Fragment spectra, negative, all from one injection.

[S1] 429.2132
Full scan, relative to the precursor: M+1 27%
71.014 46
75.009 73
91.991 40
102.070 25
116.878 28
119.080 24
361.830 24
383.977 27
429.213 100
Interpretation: Tentative composition C21H33O9-. A better scan would help confirm this. Confidence 0.77. Retention time: 2.4 min. Energy setting: 53.
Peak formulas, by exact mass: 429.213 precursor; 75.009 C2H3O3-; 71.014 C3H3O2-

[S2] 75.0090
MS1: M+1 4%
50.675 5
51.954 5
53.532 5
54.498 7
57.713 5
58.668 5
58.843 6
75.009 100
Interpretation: The ion is C2H3O3-. A better scan would help confirm this. Retention time: 2.2 min. Energy setting: 53.

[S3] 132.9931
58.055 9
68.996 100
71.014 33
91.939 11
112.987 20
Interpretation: No annotation. The spectrum may be mixed. Retention time: 2.2 min. Energy setting: 53.

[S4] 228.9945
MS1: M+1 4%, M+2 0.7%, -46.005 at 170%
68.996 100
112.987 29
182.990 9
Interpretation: Tentative composition C4H3F6O4-. Confidence 0.84. Retention time: 2.4 min. Energy setting: 53.
Peak formulas, by exact mass: 182.990 C3HF6O2- (loss of CH2O2); 68.996 CF3- (loss of C3H3F3O4)

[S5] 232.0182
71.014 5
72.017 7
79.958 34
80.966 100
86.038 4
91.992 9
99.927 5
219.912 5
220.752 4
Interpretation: Reads as inorganic or metal-containing ion. Confidence 0.80. The spectrum may be mixed. Retention time: 2.4 min. Energy setting: 53.

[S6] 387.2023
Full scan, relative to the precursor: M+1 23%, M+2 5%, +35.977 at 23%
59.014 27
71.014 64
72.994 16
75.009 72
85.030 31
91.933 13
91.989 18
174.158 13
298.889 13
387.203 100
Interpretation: Ion C19H31O8-, likely [M-H]- of C19H32O8; structure open. Confidence 0.87. Retention time: 2.4 min. Energy setting: 53.
Peak formulas, by exact mass: 387.203 precursor; 85.030 C4H5O2-; 75.009 C2H3O3-; 72.994 C2HO3-; 71.014 C3H3O2-; 59.014 C2H3O2-

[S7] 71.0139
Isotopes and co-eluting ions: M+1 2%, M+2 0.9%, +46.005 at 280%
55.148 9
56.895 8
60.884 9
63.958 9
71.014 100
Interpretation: The ion is C3H3O2-. Possibly formed in the source. Retention time: 2.3 min. Energy setting: 53.

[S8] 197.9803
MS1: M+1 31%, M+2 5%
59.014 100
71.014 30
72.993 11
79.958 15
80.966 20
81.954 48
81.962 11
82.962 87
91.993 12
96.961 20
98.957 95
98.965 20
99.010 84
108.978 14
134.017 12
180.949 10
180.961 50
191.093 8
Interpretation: Reads as inorganic or metal-containing ion. Confidence 0.80. Retention time: 2.4 min. Energy setting: 53.

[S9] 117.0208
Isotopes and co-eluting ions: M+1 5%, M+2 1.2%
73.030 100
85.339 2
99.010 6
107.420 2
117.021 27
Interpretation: Tentative composition C5HN4-. Another ion of the same compound would help confirm this. Retention time: 2.2 min. Energy setting: 53.

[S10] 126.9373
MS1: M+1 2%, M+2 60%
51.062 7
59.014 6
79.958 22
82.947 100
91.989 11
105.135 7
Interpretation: Reads as inorganic or metal-containing ion. Confidence 0.80. Retention time: 2.2 min. Energy setting: 53.

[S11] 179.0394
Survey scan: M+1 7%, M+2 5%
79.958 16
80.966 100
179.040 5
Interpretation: Reads as inorganic or metal-containing ion. A better scan would help confirm this. Confidence 0.78. Retention time: 2.3 min. Energy setting: 53.

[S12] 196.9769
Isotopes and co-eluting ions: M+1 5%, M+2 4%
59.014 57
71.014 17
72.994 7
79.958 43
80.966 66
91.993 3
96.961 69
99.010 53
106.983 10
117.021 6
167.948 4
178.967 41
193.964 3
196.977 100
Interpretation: Neutral losses: H2O to 178.967. Retention time: 2.3 min. Energy setting: 53.

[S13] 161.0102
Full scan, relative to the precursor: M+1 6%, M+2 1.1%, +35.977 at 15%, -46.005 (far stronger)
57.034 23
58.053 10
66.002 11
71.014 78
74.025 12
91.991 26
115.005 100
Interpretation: Neutral losses: CH2O2 to 115.005. Retention time: 2.4 min. Energy setting: 53.

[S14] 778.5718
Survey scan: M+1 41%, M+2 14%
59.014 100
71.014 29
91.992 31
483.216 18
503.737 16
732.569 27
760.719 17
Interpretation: Tentative composition C41H80NO12-. Confidence 0.81. Retention time: 2.3 min. Energy setting: 53.
Peak formulas, by exact mass: 71.014 C3H3O2-; 59.014 C2H3O2-

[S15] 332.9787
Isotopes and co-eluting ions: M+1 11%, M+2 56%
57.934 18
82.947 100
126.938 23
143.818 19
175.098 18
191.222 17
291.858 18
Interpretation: Reads as inorganic or metal-containing ion. Confidence 0.65. Retention time: 2.2 min. Energy setting: 53.

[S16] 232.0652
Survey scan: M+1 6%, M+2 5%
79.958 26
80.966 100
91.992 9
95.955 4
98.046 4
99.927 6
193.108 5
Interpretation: Tentative formulas, best first: C9H14NO4S- (score 0.56, explains 57%). Top candidate: [M-H]- of C9H15NO4S. Retention time: 2.3 min. Energy setting: 53.

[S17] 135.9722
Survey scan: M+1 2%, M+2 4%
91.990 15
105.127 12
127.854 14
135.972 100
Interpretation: Reads as inorganic or metal-containing ion. A better scan would help confirm this. Confidence 0.78. Retention time: 2.2 min. Energy setting: 53.

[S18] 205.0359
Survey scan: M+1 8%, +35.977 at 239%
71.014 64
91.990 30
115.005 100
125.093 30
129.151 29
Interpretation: Tentative composition C7H9O7-. A better scan would help confirm this. Retention time: 2.4 min. Energy setting: 53.

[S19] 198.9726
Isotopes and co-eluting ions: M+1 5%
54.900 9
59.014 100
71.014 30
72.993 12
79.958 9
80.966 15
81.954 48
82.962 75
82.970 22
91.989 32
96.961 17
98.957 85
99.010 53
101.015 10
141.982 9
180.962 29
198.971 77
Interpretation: Neutral losses: H2O to 180.962. Retention time: 2.4 min. Energy setting: 53.

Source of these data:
MS platform: Thermo Q Exactive Orbitrap
Run details: run type: pooled QC; material: Duodenum; sample source: Quality Control; chromatography: HILIC; Merck SeQuant ZIC-HILIC (150 x 2.1 mm, 5 µm); treatment group: Quality Control
Project: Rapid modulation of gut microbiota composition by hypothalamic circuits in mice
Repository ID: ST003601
